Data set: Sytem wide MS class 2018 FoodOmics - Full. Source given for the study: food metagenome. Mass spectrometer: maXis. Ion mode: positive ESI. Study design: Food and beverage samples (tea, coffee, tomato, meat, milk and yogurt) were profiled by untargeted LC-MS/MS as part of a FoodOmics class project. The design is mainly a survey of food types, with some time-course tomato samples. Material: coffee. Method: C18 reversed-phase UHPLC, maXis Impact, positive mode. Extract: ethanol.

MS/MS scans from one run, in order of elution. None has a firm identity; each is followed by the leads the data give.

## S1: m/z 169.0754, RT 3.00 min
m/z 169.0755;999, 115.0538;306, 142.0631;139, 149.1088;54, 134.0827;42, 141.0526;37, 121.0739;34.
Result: Precursor loses HCN to 142.0631. Likely formula C11H8N2 ([M+H]+, ion C11H9N2+). This scan alone may not settle the call. (p = 0.93).
Structure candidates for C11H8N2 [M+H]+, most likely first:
0.06 Norharman, c1ccc2c(c1)[nH]c1cnccc12
0.04 Carboline, c1ccc2c(c1)[nH]c1ncccc12
0.90 none of these

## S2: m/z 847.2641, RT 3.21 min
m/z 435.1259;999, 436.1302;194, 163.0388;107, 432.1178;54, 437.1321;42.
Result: Likely formula C19H24O10 ([2M+Na]+, ion C38H48NaO20+). Another ion of the same compound would help confirm this. (p = 0.82)

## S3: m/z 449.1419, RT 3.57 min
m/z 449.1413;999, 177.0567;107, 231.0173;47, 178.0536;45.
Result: Tentative composition C20H26NaO10+. Another ion of the same compound would help confirm this.

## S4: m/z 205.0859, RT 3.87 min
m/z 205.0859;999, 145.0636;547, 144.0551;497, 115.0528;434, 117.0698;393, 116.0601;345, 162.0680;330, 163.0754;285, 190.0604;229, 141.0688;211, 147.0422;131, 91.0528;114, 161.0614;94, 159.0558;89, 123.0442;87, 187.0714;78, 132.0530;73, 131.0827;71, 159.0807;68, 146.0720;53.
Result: Precursor loses C2H2O to 163.0754, CH2O2 to 159.0807, C2H4O2 to 145.0636, CH2O2 + H2O to 141.0688. Tentative composition C12H13O3+. The call may need more than this one scan.

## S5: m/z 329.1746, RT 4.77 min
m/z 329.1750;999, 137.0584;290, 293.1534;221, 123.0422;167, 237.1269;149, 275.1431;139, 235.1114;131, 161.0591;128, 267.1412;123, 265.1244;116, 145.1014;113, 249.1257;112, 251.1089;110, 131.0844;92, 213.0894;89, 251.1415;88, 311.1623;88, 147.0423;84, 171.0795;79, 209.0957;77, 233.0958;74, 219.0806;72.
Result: Precursor loses H2O to 311.1623, 2 H2O to 293.1534, 3 H2O to 275.1431. Likely formula C20H24O4 ([M+H]+, ion C20H25O4+). (p = 0.83)

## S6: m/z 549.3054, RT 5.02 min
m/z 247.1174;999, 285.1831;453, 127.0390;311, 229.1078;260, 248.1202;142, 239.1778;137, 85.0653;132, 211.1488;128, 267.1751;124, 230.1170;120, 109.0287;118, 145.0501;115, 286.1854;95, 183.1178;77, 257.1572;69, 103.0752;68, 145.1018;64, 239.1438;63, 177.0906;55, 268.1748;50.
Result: Fragments with one fitting formula: 127.0390 C6H7O3+, 109.0287 C6H5O2+, 103.0752 C5H11O2+, 85.0653 C5H9O+.

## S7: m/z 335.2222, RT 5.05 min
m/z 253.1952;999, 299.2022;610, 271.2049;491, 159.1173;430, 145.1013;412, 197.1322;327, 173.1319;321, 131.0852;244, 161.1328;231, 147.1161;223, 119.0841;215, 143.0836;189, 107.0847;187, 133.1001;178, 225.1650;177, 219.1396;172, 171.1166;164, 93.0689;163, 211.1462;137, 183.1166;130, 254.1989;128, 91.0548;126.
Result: Precursor loses CH2O2 + H2O to 271.2049. Likely formula C20H30O4 ([M+H]+, ion C20H31O4+). (p = 0.83)
